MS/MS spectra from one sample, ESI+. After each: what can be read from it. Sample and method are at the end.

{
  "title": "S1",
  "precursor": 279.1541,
  "peak_list": [[107.086, 6, "C8H11+"], [121.029, 15, "C7H5O2+"], [129.054, 5, "C6H9O3+"], [145.962, 6], [149.024, 100, "C8H5O3+"], [150.026, 13], [150.055, 5], [151.113, 4, "C10H15O+"], [167.037, 8], [179.087, 5, "C14H11+"], [182.082, 5], [192.045, 4], [218.106, 5]]
}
Ion C16H23O4+, likely [M+H]+ of C16H22O4; structure open. Confidence 0.93. Retention time: 1.0 min.
Ranked candidates for C16H22O4 [M+H]+: Dibutyl phthalate, CCCCOC(=O)c1ccccc1C(=O)OCCCC, p=12%; not listed, p=88%

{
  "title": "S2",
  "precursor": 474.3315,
  "peak_list": [[126.066, 23, "C5H8N3O+"], [138.064, 19], [140.081, 68, "C6H10N3O+"], [166.097, 19, "C8H12N3O+"], [173.133, 15, "C13H17+"], [187.148, 14, "C14H19+"], [199.144, 13, "C10H19N2O2+"], [281.226, 99, "C21H29+"], [282.228, 32], [299.234, 17], [312.209, 11, "C19H26N3O+"], [420.300, 100, "C27H38N3O+ loss of 3 H2O"], [421.299, 36], [422.288, 10], [438.312, 37, "C27H40N3O2+ loss of 2 H2O"], [439.307, 10], [456.315, 23], [474.328, 30, "C27H44N3O4+ (precursor)"]]
}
Tentative composition C27H44N3O4+. A better scan would help confirm this. Confidence 0.75. Retention time: 4.4 min.

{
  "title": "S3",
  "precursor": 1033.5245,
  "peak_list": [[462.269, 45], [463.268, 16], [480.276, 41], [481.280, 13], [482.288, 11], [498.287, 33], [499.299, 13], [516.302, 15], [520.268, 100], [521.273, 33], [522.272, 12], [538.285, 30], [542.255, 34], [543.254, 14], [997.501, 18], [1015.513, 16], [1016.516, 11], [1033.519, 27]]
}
Neutral losses: H2O to 1015.513, 2 H2O to 997.501. Retention time: 4.5 min.

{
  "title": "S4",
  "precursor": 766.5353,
  "peak_list": [[146.982, 29, "C4H4O4P+"], [164.010, 8, "C4H7NO4P+"], [184.074, 100], [185.076, 24], [186.078, 16], [563.501, 5], [585.480, 8], [603.530, 5], [625.514, 5], [709.483, 7, "C40H70O8P+ loss of C3H7N"]]
}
Ion C43H77NO8P+, likely [M+H]+ of C43H76NO8P; structure open. Confidence 0.75. Retention time: 9.1 min.

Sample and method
Source given for the study: animalia
Acquired on: maXis
Preparation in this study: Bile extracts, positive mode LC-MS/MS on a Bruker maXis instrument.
Material: bile
Method: positive mode LC-MS/MS, maXis
Dataset: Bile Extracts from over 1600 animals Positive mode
